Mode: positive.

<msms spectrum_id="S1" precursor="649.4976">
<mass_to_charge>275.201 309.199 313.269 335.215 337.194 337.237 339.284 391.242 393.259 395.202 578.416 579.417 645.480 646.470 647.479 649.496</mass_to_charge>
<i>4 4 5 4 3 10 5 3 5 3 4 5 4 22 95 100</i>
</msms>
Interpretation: Ranked ion formulas (unconfirmed): C34H69N2O9+, score 0.77. The first would be C34H68N2O9 as [M+H]+. Assuming C34H69N2O9+: fragments: 579.417 C29H59N2O9+, 393.259 C18H37N2O7+, 337.237 C20H33O4+, 335.215 C15H31N2O6+, 275.201 C18H27O2+. Elutes at 506 s.

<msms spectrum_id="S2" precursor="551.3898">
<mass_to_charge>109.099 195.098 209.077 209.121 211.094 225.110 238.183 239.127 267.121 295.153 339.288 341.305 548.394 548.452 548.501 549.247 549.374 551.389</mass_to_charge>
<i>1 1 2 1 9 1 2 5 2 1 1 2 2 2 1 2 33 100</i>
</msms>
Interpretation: Ion formula probably C30H56NaO7+. This scan alone may not settle the call. Elutes at 488 s.

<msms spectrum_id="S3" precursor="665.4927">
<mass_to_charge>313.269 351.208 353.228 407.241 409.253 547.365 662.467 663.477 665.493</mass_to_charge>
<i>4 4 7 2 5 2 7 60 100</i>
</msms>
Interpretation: Ion formula probably C37H70NaO8+. This scan alone may not settle the call. Elutes at 482 s.

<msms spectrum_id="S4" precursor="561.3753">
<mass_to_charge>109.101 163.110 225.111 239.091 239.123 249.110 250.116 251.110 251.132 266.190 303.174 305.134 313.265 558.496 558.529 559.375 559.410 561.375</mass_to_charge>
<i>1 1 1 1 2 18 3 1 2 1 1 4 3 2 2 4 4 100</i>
<annotation>"C8H13+" "" "" "" "C11H20NaO4+" "" "" "" "" "" "" "" "" "" "" "" "" "C31H54NaO7+ precursor"</annotation>
</msms>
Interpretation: Ion formula probably C31H54NaO7+. This scan alone may not settle the call. Elutes at 482 s.

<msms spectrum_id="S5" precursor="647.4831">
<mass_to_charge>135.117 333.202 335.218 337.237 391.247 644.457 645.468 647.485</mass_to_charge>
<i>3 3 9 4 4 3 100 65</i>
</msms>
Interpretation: Ion formula probably C37H68NaO7+. Elutes at 502 s.

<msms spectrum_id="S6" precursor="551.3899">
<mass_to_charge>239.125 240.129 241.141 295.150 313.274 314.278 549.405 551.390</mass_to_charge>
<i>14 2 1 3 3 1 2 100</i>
<annotation>"" "" "" "" "C19H37O3+" "" "" "C30H56NaO7+ precursor"</annotation>
</msms>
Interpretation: Ion formula probably C30H56NaO7+. Another ion of the same compound would help confirm this. Elutes at 503 s.

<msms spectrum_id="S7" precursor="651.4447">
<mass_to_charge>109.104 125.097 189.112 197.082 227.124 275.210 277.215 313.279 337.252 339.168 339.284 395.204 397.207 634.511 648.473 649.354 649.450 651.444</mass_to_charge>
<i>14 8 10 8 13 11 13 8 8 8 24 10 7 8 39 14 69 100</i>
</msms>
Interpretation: Fragments with one fitting formula: 125.097 C8H13O+. Elutes at 484 s.

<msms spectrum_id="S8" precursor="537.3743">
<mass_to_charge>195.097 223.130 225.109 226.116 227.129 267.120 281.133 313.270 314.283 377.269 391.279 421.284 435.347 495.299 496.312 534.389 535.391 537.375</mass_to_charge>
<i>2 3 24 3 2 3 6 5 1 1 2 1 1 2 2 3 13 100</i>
<annotation>"C9H16NaO3+" "" "C10H18NaO4+" "" "C12H19O4+" "" "" "C19H37O3+" "" "C21H38NaO4+" "C22H40NaO4+" "" "" "" "" "" "" "C29H54NaO7+ precursor"</annotation>
</msms>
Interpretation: Ion C29H54NaO7+, likely [M+Na]+ of C29H54O7; structure open. Another ion of the same compound would help confirm this. Elutes at 497 s.

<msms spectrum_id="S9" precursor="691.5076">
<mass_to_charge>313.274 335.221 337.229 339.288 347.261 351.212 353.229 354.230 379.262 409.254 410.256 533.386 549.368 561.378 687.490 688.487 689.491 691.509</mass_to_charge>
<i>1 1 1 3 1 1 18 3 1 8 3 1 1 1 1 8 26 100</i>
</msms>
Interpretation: Ion formula probably C39H72NaO8+. This scan alone may not settle the call. Elutes at 479 s.

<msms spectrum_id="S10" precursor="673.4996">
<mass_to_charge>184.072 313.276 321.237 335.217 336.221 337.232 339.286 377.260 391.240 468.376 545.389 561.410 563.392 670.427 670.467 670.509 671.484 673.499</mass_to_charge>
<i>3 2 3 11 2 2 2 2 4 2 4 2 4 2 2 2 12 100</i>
<annotation>"" "C19H37O3+" "C18H34NaO3+" "C18H32NaO4+" "" "C18H34NaO4+" "" "" "" "" "" "" "" "" "" "" "" "C39H70NaO7+ precursor"</annotation>
</msms>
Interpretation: Ion formula probably C39H70NaO7+. Another ion of the same compound would help confirm this. Elutes at 519 s.

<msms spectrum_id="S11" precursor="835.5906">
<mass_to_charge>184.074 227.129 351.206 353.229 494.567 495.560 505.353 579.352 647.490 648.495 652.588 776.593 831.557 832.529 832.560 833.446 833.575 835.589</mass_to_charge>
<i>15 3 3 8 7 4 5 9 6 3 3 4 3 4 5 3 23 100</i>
<annotation>"" "" "" "" "C34H72N+" "C33H71N2+" "" "C31H52N2O6P+" "" "C35H71NO7P+" "" "C46H83NO6P+" "" "" "" "" "" "C47H84N2O8P+ precursor"</annotation>
</msms>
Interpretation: Ion formula probably C47H84N2O8P+. Elutes at 502 s.

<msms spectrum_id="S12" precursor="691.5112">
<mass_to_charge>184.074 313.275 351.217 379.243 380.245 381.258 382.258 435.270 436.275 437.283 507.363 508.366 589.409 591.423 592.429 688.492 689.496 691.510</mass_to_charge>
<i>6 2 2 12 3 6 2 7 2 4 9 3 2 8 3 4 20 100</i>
<annotation>"" "C19H37O3+" "C20H31O5+" "" "" "C20H38NaO5+" "" "C23H40NaO6+" "" "C23H42NaO6+" "" "" "C33H58NaO7+" "C33H60NaO7+" "" "" "" "C39H72NaO8+ precursor"</annotation>
</msms>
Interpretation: Ion C39H72NaO8+, likely [M+Na]+ of C39H72O8; structure open. Elutes at 521 s.

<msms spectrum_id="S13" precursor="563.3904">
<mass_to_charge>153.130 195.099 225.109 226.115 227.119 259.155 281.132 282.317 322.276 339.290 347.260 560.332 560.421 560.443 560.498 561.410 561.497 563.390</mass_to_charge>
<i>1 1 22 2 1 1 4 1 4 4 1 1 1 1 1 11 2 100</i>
<annotation>"" "C9H16NaO3+" "C10H18NaO4+" "" "" "C13H23O5+" "" "" "" "" "C22H35O3+" "" "" "" "" "" "" "C31H56NaO7+ precursor"</annotation>
</msms>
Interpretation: Ion C31H56NaO7+, likely [M+Na]+ of C31H56O7; structure open. This scan alone may not settle the call. Elutes at 498 s.

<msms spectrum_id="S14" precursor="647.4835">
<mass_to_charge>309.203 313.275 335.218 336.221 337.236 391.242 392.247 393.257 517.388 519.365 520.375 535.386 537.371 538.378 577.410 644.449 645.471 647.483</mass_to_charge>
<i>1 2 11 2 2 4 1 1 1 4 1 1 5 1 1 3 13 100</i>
<annotation>"" "C19H37O3+" "" "" "" "C21H36NaO5+" "" "C21H38NaO5+" "C30H54NaO5+" "C29H52NaO6+" "" "" "C29H54NaO7+" "" "C32H58NaO7+" "" "" "C37H68NaO7+ precursor"</annotation>
</msms>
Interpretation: The ion is C37H68NaO7+. Elutes at 516 s.

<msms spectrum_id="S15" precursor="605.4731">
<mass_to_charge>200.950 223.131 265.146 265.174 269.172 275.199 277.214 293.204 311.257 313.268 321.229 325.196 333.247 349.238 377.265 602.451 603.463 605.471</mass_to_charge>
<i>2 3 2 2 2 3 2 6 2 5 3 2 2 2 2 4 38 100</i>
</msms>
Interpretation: Ion formula probably C37H65O6+. This scan alone may not settle the call. Elutes at 529 s.

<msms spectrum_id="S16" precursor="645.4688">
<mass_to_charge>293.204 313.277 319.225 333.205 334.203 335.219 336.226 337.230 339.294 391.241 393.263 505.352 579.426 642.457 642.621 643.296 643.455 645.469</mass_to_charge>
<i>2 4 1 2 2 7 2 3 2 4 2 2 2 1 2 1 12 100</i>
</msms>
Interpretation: Ion formula probably C39H65O7+. This scan alone may not settle the call. Elutes at 505 s.

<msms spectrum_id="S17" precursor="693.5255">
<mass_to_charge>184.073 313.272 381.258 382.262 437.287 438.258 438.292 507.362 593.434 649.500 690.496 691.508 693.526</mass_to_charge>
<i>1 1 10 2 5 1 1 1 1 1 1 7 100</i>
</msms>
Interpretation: Ranked ion formulas (unconfirmed): C48H69O3+, score 0.16. Elutes at 513 s.

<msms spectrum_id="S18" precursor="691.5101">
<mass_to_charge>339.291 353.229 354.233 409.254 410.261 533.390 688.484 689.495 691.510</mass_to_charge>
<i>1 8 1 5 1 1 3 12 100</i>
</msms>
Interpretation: Ion formula probably C39H72NaO8+. This scan alone may not settle the call. Elutes at 480 s.

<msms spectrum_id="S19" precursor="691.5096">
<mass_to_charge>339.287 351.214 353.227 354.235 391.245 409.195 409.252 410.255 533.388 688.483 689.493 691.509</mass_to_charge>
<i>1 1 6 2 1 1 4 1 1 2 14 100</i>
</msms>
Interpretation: Ion formula probably C39H72NaO8+. This scan alone may not settle the call. Elutes at 482 s.

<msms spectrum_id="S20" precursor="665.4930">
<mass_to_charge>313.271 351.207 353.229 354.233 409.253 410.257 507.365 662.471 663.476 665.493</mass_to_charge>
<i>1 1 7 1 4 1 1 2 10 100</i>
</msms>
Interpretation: Ion formula probably C37H70NaO8+. Elutes at 477 s.

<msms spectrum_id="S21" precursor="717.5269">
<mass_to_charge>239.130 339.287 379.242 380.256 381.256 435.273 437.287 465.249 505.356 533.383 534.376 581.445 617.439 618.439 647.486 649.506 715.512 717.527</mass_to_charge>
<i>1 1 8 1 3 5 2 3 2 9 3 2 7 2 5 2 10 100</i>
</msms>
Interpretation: Not annotated. Elutes at 523 s.

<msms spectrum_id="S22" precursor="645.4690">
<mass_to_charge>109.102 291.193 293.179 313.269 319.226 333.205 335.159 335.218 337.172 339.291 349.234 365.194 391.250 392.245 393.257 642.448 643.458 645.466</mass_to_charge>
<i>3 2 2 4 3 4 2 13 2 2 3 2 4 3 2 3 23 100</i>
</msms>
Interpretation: Ion formula probably C39H65O7+. This scan alone may not settle the call. Elutes at 501 s.

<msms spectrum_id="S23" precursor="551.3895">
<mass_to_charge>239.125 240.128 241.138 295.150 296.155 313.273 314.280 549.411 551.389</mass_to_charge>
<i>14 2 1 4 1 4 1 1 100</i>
<annotation>"" "" "" "" "" "C19H37O3+" "" "" "C30H56NaO7+ precursor"</annotation>
</msms>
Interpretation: Ion formula probably C30H56NaO7+. Another ion of the same compound would help confirm this. Elutes at 504 s.

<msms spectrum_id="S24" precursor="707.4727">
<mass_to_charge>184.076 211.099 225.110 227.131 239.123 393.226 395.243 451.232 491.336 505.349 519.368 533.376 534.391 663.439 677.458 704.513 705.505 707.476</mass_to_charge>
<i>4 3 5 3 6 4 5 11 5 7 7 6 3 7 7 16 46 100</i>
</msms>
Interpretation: Mass differences fit CH2O to 677.458. Elutes at 517 s.

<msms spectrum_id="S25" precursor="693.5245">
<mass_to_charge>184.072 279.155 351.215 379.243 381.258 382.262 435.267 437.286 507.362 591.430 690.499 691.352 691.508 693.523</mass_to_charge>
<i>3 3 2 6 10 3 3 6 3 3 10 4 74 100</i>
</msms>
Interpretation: Ranked ion formulas (unconfirmed): C36H73N2O10+, score 0.11. Elutes at 525 s.

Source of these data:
Source given for the study: animalia
Mass spectrometer: maXis
Preparation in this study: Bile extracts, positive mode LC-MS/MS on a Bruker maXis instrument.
Material: bile
Method: positive mode LC-MS/MS, maXis
Dataset: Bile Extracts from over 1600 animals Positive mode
